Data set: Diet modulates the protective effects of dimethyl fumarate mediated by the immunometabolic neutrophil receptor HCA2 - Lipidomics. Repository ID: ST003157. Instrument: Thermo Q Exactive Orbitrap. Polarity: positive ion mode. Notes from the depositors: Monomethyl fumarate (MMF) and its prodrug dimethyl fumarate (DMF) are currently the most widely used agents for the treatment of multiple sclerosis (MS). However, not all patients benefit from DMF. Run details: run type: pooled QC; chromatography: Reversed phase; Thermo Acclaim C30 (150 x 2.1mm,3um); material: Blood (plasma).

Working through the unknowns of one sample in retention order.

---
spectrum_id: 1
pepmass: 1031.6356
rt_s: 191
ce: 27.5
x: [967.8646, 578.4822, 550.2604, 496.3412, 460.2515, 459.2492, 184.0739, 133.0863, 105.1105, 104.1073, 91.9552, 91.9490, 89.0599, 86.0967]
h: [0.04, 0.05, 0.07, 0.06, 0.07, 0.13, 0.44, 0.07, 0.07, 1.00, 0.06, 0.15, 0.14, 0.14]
Formula: undetermined. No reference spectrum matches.

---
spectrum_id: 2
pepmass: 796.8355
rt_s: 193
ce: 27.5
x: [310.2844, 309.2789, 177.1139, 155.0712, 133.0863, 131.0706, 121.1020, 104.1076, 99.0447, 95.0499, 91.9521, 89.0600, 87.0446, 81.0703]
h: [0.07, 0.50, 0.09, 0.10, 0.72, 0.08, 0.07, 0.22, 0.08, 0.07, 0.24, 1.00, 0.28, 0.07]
Formula: undetermined. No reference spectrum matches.

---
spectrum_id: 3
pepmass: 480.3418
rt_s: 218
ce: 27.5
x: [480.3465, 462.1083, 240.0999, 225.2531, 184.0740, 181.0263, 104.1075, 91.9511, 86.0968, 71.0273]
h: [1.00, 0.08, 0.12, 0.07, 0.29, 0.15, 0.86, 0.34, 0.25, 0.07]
ion: ["C24H51NO6P+ (precursor)", null, "C8H19NO5P+", null, "C5H15NO4P+", "C5H10O5P+", "C5H14NO+", null, "C5H12N+", null]
Likely formula C24H50NO6P ([M+H]+, ion C24H51NO6P+). Class: Glycerophospholipids.

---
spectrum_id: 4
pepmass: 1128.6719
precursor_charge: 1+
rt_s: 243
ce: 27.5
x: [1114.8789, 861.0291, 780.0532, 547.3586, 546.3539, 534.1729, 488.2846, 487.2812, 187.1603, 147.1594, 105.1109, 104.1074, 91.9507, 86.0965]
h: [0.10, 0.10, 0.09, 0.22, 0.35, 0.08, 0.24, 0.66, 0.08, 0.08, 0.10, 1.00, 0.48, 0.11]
Formula: undetermined. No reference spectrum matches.

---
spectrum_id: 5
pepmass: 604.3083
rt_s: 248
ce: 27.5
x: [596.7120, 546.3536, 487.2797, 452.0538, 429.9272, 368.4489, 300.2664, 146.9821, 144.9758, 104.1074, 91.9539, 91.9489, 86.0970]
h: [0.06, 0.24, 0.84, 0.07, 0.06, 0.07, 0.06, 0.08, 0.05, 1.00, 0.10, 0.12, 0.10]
Formula: undetermined. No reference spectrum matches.

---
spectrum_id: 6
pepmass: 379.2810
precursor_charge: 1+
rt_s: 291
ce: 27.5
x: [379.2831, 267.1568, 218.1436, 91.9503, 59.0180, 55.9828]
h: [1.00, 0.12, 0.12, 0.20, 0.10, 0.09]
Ion formula probably C21H40NaO4+.

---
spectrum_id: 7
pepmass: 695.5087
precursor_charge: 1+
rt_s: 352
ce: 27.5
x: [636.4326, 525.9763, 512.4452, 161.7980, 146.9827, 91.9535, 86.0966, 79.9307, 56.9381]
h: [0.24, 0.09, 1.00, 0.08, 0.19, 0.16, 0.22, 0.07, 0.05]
ion: [null, null, null, null, "C2H5NaO4P+", null, "C5H12N+", null, null]
Likely formula C37H73N2O6P ([M+Na]+, ion C37H73N2NaO6P+). Class: Sphingolipids. A better scan would help confirm this.

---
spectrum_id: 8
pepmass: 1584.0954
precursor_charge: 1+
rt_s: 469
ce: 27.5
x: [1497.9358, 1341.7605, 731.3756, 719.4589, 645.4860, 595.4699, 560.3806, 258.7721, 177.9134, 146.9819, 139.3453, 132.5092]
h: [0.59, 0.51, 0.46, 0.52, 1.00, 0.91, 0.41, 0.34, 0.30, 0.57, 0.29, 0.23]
Ion formula probably C90H157N2O16P2+. This ion alone may not settle the call. Much of the strong signal is not assigned to this ion.

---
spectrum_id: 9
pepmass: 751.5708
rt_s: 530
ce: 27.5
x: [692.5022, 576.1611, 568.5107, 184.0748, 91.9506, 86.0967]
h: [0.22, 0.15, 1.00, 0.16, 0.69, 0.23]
ion: ["C38H72NNaO6P+ (loss of C3H9N)", null, null, null, null, "C5H12N+"]
Likely formula C41H81N2O6P ([M+Na]+, ion C41H81N2NaO6P+). Class: Sphingolipids.

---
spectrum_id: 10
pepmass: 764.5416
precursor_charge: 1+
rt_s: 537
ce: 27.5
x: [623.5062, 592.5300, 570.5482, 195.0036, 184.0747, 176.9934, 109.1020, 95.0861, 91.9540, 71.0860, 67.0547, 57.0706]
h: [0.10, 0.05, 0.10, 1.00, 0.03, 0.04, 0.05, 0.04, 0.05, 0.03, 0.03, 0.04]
Ion formula probably C40H79NO10P+. The call may need more than this one scan.

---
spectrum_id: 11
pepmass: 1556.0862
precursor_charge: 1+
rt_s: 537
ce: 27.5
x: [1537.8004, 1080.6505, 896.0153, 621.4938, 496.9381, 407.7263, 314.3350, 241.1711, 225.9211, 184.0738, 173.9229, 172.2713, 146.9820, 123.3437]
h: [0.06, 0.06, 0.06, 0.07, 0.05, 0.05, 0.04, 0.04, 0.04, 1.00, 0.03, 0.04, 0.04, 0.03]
Reads as multiply charged ion. This ion alone may not settle the call.

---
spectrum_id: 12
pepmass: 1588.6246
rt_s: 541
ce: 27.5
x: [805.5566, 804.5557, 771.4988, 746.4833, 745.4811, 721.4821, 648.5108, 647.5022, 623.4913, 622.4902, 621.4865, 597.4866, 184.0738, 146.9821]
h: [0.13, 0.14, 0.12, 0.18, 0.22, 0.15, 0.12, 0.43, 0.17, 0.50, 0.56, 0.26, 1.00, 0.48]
Reads as multiply charged ion. This ion alone may not settle the call. The spectrum may be mixed.

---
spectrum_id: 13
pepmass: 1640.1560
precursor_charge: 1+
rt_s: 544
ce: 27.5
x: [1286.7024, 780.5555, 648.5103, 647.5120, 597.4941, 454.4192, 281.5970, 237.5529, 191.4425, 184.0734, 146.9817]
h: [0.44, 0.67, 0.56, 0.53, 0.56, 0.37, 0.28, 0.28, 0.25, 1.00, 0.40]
Ion formula probably C94H165N2O16P2+. This ion alone may not settle the call. Much of the strong signal is not assigned to this ion.

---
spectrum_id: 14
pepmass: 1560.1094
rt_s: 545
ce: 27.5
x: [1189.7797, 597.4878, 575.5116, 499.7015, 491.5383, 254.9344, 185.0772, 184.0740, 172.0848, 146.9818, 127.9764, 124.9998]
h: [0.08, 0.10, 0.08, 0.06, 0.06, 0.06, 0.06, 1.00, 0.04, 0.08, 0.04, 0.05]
ion: [null, null, null, null, null, null, null, "C5H15NO4P+", null, null, null, "C2H6O4P+"]
A weak lead: PC 36:5, C44H78NO8P, [2M+H]+. This ion alone may not settle the call.

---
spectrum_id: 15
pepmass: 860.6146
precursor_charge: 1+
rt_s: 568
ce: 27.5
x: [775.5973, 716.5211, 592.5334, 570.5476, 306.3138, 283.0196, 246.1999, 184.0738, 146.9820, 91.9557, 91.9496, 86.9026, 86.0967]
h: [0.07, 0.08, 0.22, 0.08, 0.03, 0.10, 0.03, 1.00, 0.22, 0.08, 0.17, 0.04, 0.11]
ion: [null, "C39H75NO8P+ (loss of C11H12)", "C37H70NO4+", "C35H72NO4+", null, null, null, "C5H15NO4P+", null, null, null, null, "C5H12N+"]
Ion formula probably C50H87NO8P+. Class: Glycerophospholipids.
